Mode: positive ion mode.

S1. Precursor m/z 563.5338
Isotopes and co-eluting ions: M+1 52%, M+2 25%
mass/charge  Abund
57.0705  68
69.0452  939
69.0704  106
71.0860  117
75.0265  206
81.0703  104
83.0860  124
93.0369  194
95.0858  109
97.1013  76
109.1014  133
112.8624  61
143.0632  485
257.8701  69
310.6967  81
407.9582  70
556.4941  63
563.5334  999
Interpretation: Small ions: 109.1014 C8H13+, 97.1013 C7H13+, 95.0858 C7H11+, 83.0860 C6H11+, 81.0703 C6H9+, 71.0860 C5H11+, 69.0704 C5H9+, 69.0452 C3H5N2+. Retention 16.7 min. CE 30.

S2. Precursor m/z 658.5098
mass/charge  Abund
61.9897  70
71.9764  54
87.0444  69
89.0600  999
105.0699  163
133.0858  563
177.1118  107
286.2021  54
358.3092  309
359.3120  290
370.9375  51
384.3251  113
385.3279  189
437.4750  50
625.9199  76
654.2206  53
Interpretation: Ion C33H72NO11+, likely [M+NH4]+ of C33H68O11; structure open. Estimated probability 0.74. The spectrum may be mixed. Retention 16.7 min. CE 30.
Peaks:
286.2021 = C15H28NO4+
177.1118 = C8H17O4+
133.0858 = C6H13O3+
105.0699 = C8H9+
89.0600 = C4H9O2+
87.0444 = C4H7O2+
Ranked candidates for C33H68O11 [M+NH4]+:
0.37 C13-Alcohol-10-ethoxylate, CCCCCCCCCCCCCOCCOCCOCCOCCOCCOCCOCCOCCOCCOCCO
0.63 something else

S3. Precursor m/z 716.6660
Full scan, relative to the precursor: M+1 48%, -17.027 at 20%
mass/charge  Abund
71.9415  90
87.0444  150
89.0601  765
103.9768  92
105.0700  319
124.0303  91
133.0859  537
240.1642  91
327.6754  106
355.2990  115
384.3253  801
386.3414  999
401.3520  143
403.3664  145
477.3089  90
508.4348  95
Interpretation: Small ions: 133.0859 C6H13O3+, 105.0700 C8H9+, 89.0601 C4H9O2+, 87.0444 C4H7O2+. Retention 16.7 min. CE 30.

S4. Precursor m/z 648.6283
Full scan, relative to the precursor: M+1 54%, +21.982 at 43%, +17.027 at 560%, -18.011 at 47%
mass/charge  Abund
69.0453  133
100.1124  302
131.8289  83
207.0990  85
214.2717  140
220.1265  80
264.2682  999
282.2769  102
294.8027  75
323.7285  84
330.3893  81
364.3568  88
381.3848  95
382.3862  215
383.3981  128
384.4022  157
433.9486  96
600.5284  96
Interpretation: Probably Cer 42:2;O2, C42H81NO3, as [M+H]+. Estimated probability 0.74. Retention 16.7 min. CE 30.
Peaks:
364.3568 = C24H46NO+
264.2682 = C18H34N+
100.1124 = C6H14N+

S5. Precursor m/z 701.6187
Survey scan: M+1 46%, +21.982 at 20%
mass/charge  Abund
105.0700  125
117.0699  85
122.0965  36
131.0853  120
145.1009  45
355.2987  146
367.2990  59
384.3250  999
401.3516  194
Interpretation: Ion formula probably C44H81N2O4+. Class: Fatty Acyls. Estimated probability 0.67. Retention 16.7 min. CE 30.
Peaks:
367.2990 = C26H39O+
145.1009 = C11H13+
131.0853 = C10H11+
117.0699 = C9H9+
105.0700 = C8H9+
Ranked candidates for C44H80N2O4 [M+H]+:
0.51 CCCCCCC(O)CCCCCCCCCCC(=O)NCc1cccc(CNC(=O)CCCCCCCCCCC(O)CCCCCC)c1
0.49 something else

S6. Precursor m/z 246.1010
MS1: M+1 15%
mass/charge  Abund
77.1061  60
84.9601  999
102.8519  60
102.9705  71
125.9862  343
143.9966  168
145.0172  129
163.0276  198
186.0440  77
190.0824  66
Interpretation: Probably not a sample metabolite as such: calcium adduct ion, CaC9H20NO4+. Estimated probability 0.85. Retention 16.7 min. CE 30.

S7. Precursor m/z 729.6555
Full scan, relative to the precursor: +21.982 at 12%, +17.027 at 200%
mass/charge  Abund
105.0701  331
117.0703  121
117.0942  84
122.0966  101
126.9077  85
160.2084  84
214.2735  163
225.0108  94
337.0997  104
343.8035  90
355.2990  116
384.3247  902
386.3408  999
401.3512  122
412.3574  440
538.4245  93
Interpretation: Small ions: 122.0966 C8H12N+, 117.0703 C9H9+, 105.0701 C8H9+. Retention 16.7 min. CE 30.

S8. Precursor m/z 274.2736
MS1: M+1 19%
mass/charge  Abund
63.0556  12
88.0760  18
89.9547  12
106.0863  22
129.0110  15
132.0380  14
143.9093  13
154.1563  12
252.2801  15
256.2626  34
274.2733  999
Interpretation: Ion formula C16H36NO2+; adduct and structure open. Retention 16.7 min. CE 30.

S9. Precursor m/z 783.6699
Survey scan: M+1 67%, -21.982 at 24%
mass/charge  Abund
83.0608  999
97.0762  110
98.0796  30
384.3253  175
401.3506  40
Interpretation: Small ions: 97.0762 C5H9N2+, 83.0608 C4H7N2+. Retention 16.7 min. CE 30.

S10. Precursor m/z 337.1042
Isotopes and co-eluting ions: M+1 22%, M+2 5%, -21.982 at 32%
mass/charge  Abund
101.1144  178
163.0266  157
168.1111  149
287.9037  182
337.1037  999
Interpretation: Ion formula C18H18NaO5+; adduct and structure open. Another ion of the same compound would help confirm this. Retention 16.7 min. CE 30.

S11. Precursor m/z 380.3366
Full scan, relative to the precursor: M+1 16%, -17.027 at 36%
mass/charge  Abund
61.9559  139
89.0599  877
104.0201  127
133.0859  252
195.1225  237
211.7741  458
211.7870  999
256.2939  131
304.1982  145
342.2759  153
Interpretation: Ion formula probably C20H46NO5+. The call may need more than this one scan. Some main peaks are unassigned, so the spectrum may be mixed. Retention 16.7 min. CE 30.

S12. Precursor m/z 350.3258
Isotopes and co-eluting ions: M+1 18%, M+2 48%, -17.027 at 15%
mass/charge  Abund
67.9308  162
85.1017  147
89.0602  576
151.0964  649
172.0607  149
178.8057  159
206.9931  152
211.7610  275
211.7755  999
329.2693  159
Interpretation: Ion formula C19H44NO4+; adduct and structure open. A better scan would help confirm this. Some main peaks are unassigned, so the spectrum may be mixed. Retention 16.7 min. CE 30.

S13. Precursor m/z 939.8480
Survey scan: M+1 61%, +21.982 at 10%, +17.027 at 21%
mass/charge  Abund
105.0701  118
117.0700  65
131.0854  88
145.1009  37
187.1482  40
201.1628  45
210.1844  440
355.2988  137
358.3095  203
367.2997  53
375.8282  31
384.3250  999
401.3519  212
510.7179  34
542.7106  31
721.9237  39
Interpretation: Small ions: 131.0854 C10H11+, 117.0700 C9H9+, 105.0701 C8H9+. Retention 16.7 min. CE 30.

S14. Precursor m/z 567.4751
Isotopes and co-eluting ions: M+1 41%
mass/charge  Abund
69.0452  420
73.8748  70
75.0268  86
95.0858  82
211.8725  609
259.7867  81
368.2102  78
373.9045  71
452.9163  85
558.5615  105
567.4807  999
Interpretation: Small ions: 95.0858 C7H11+, 69.0452 C3H5N2+. Retention 16.7 min. CE 30.

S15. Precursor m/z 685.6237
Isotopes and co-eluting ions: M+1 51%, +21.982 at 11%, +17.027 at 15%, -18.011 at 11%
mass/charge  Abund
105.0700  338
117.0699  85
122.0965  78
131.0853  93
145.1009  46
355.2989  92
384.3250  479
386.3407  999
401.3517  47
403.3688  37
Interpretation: Ion formula probably C44H81N2O3+. Retention 16.7 min. CE 30.

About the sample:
Instrument: Thermo Q Exactive HF-X Orbitrap
Method: reversed phase C30, polarity switching
Run type: pooled QC
Run details: sec fraction: QC Pool; material: Blood (plasma); sample source: Plasma VLDL Fraction; chromatography: Reversed phase; Thermo Accucore C30 (150 x 2.1 mm, 2.6 µm)
Study: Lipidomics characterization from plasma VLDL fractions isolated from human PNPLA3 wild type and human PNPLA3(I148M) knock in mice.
